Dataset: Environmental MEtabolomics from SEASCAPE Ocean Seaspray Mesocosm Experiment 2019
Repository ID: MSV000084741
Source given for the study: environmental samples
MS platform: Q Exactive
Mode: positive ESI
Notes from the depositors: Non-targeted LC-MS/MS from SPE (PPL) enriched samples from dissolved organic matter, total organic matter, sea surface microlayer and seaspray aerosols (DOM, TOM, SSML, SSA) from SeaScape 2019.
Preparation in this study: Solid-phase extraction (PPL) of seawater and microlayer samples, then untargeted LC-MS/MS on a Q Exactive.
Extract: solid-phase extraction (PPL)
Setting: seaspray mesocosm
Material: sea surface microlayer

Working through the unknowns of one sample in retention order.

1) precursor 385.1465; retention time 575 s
70.0695;0.030 127.0363;0.064(C4H8NaO3+) 130.1322;0.026 144.1485;0.029 170.8124;0.027 195.0623;0.729(C8H12NaO4+ loss of C8H14O5) 213.0728;0.934(C8H14NaO5+ loss of C8H12O4) 216.7733;0.027 281.0990;1.000(C12H18NaO6+ loss of C4H8O3) 299.1091;0.869(C12H20NaO7+ loss of C4H6O2) 372.0569;0.027 385.1447;0.670(C16H26NaO9+ precursor)
Best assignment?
Likely CC(O)CC(=O)OC(C)CC(=O)OC(C)CC(=O)OC(C)CC(=O)O (C16H26O9, [M+Na]+).
Ranked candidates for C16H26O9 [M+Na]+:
- CC(O)CC(=O)OC(C)CC(=O)OC(C)CC(=O)OC(C)CC(=O)O, p=0.78
- not listed, p=0.22

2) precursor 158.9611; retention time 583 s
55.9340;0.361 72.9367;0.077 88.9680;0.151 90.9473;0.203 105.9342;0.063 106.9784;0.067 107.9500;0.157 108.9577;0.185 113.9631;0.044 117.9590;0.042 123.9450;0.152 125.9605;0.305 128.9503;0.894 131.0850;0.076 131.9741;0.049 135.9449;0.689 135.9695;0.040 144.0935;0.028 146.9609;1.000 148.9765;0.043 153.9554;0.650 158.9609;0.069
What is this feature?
Reads as inorganic or metal-containing ion.

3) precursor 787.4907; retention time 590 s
72.0804;0.198(C4H10N+) 86.0960;0.756(C5H12N+) 155.1174;0.160(C8H15N2O+) 157.0967;0.292(C7H13N2O2+) 159.1125;0.245(C7H15N2O2+) 173.1281;0.245(C8H17N2O2+) 185.1645;0.089(C10H21N2O+) 187.1071;0.185(C8H15N2O3+) 199.1073;0.094(C9H15N2O3+) 199.1800;0.104(C11H23N2O+) 201.1228;0.189(C9H17N2O3+) 226.1182;0.833(C10H16N3O3+) 227.1749;0.088(C12H23N2O2+) 240.1339;0.391(C11H18N3O3+) 244.1287;1.000(C10H18N3O4+) 258.1443;0.203(C11H20N3O4+) 311.2072;0.524(C15H27N4O3+) 312.1906;0.096(C15H26N3O4+) 313.1498;0.117(C13H21N4O5+) 329.2177;0.387(C15H29N4O4+) 339.2021;0.399 357.2131;0.110
What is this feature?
Best ion formula, uncertain: C36H67N8O11+. Likely class: Carboxylic acids and derivatives.

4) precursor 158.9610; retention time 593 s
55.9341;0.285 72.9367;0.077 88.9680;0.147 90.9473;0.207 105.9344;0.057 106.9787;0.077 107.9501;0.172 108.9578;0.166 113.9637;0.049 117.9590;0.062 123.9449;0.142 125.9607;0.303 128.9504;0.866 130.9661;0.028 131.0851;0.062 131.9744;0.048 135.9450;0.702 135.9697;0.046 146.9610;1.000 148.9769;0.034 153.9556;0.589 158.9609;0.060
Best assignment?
Reads as inorganic or metal-containing ion.

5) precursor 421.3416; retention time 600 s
69.0693;0.056(C5H9+) 72.0802;0.041(C4H10N+) 84.0801;0.038 100.0747;0.031 112.0750;0.033 138.1270;0.032 154.1223;0.286(C9H16NO+) 170.1159;0.039 171.1488;0.203(C9H19N2O+) 172.1325;0.108(C9H18NO2+) 189.1589;0.080(C9H21N2O2+) 197.1274;0.045(C10H17N2O2+) 200.1275;0.426(C10H18NO3+) 217.1540;1.000(C10H21N2O3+) 222.8092;0.016 229.1545;0.142(C11H21N2O3+ loss of C14H24) 237.1953;0.055(C14H25N2O+ loss of C11H20O2) 283.2010;0.241(C15H27N2O3+ loss of C10H18) 285.2166;0.342(C15H29N2O3+ loss of C10H16) 351.2635;0.099(C20H35N2O3+ loss of C5H10) 353.2784;0.240(C20H37N2O3+ loss of C5H8) 421.3405;0.017(C25H45N2O3+ precursor)
Which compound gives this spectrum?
Best ion formula, uncertain: C25H45N2O3+.

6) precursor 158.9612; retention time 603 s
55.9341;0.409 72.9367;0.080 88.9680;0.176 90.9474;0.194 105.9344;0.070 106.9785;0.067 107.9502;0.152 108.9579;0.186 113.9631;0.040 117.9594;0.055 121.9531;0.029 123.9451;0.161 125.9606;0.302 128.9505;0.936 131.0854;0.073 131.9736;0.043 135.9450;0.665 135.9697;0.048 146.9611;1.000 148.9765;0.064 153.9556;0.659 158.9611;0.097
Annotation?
Reads as inorganic or metal-containing ion.

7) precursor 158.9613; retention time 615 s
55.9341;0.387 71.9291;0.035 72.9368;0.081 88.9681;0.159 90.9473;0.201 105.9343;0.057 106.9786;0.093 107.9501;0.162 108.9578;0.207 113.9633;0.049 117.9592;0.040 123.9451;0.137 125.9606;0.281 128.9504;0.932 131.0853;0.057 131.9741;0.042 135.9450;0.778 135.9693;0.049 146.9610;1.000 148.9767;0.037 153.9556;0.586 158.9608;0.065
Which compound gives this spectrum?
Reads as inorganic or metal-containing ion.

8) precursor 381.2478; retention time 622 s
59.0488;0.709(C3H7O+) 73.9662;0.057 82.0535;0.055 87.0131;0.059 96.1237;0.060 103.0748;0.142(C5H11O2+) 103.1304;0.062 106.0471;0.057 119.0852;0.061(C9H11+) 129.9003;0.056 131.0699;1.000(C6H11O3+) 143.0847;0.063(C11H11+) 170.9483;0.057 199.0203;0.053 211.8657;0.053 211.8870;0.055 246.1826;0.088 272.8191;0.058 330.2916;0.056 337.6891;0.053
What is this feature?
Likely formula C18H36O8 ([M+H]+, ion C18H37O8+). This ion alone may not settle the call.

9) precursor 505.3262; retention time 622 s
67.8836;0.030 96.0074;0.030 100.8656;0.039 119.8662;0.032 206.1416;0.035 250.9689;0.034 259.9979;0.038 269.7505;0.034 277.2147;0.035 301.3040;0.034 365.2400;0.035 389.2769;0.058 457.2694;0.037 469.3036;0.411(C28H41N2O4+ loss of 2 H2O) 487.3149;1.000(C28H43N2O5+ loss of H2O) 505.3264;0.332(C28H45N2O6+ precursor)
Which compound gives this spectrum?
Likely formula C28H44N2O6 ([M+H]+, ion C28H45N2O6+).

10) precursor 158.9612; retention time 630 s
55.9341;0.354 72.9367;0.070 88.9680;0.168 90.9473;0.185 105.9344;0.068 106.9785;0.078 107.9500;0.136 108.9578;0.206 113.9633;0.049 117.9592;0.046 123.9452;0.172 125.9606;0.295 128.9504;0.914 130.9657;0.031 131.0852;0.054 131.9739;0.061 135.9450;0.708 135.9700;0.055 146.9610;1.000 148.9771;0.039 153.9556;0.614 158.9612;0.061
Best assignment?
Reads as inorganic or metal-containing ion.

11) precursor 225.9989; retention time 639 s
179.9932;1.000(C8H6NS2+ loss of CH2O2) 198.0039;0.064(C8H8NOS2+ loss of CO) 207.9881;0.761(C9H6NOS2+ loss of H2O) 225.9987;0.276(C9H8NO2S2+ precursor)
Annotation?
Likely 2-(1,3-benzothiazol-2-ylsulfanyl)acetic acid, O=C(O)CSc1nc2ccccc2s1 (C9H7NO2S2, [M+H]+). Likely class: Benzothiazoles.
Ranked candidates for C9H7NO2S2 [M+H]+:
- 2-(1,3-benzothiazol-2-ylsulfanyl)acetic acid, O=C(O)CSc1nc2ccccc2s1, p=0.79
- not listed, p=0.21

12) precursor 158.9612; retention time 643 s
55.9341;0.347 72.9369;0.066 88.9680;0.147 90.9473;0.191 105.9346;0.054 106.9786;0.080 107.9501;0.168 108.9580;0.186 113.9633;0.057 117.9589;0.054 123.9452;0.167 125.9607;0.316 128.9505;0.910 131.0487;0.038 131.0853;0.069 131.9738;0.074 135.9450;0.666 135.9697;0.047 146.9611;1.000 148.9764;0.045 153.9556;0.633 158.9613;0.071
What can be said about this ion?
Reads as inorganic or metal-containing ion.

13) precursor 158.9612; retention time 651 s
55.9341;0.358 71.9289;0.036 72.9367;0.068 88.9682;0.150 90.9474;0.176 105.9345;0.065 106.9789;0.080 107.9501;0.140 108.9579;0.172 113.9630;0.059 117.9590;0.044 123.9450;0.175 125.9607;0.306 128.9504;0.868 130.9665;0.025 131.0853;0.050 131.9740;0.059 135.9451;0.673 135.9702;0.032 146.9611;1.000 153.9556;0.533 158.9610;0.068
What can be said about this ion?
Reads as inorganic or metal-containing ion.

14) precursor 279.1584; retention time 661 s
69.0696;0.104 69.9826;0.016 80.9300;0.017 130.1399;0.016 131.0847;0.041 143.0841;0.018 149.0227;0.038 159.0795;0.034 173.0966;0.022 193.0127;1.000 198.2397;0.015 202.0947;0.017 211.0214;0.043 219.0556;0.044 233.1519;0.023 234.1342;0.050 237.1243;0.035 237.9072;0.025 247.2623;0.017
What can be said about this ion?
Best ion formula, uncertain: C16H23O4+. Some main peaks are unassigned, so the spectrum may be mixed.

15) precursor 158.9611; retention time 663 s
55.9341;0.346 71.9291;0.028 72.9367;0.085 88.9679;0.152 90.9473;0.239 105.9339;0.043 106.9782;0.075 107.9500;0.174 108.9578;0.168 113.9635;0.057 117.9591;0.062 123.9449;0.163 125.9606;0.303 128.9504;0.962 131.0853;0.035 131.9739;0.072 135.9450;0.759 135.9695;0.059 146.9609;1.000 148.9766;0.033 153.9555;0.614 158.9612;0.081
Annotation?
Reads as inorganic or metal-containing ion.

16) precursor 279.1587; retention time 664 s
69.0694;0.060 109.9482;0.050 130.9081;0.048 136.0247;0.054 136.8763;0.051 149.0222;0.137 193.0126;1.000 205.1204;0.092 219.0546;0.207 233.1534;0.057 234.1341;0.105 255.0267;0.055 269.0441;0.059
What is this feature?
Best ion formula, uncertain: C16H23O4+.

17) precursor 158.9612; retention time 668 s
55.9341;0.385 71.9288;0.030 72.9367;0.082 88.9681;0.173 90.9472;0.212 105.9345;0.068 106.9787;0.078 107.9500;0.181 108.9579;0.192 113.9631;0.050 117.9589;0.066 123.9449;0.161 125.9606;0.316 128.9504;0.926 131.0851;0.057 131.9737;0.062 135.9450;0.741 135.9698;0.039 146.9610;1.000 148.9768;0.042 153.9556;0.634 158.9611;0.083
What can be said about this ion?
Reads as inorganic or metal-containing ion.

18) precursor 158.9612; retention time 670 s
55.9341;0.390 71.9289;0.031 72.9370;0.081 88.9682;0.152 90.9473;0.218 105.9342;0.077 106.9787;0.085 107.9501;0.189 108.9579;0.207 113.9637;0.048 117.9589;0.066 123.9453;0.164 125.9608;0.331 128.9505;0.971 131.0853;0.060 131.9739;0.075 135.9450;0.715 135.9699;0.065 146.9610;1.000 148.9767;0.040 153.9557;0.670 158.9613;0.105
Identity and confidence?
Reads as inorganic or metal-containing ion.

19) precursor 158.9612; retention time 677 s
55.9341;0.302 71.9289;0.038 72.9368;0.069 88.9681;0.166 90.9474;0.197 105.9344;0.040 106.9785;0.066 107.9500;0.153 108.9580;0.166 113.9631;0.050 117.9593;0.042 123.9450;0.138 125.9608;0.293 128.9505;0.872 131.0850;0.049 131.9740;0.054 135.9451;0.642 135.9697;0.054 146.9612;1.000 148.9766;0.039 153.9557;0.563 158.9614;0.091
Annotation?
Reads as inorganic or metal-containing ion.

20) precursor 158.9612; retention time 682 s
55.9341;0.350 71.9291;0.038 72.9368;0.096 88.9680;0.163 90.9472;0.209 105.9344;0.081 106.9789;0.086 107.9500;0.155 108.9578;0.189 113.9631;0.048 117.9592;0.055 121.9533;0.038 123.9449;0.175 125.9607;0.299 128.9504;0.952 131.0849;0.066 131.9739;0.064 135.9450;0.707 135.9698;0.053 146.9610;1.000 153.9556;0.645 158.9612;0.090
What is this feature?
Reads as inorganic or metal-containing ion.

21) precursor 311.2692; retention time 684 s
83.0852;0.039 100.1118;0.838(C6H14N+) 166.1584;0.057(C11H20N+ loss of C7H15NO2) 194.1543;0.025 209.1178;0.014 212.1643;0.182(C12H22NO2+ loss of C6H13N) 293.2585;1.000(C18H33N2O+ loss of H2O) 311.2690;0.866(C18H35N2O2+ precursor)
Best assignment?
Tentatively 1,8-diazacycloicosane-9,20-dione, O=C1CCCCCCCCCCC(=O)NCCCCCCN1 (C18H34N2O2, [M+H]+).
Ranked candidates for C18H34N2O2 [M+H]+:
- 1,8-diazacycloicosane-9,20-dione, O=C1CCCCCCCCCCC(=O)NCCCCCCN1, p=0.52
- not listed, p=0.48

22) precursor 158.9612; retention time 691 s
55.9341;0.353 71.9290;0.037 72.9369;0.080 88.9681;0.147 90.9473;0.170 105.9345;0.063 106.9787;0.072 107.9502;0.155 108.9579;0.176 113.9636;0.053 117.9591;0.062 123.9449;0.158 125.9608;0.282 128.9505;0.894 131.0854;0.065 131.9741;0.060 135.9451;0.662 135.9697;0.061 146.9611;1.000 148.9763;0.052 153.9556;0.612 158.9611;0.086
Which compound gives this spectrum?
Reads as inorganic or metal-containing ion.
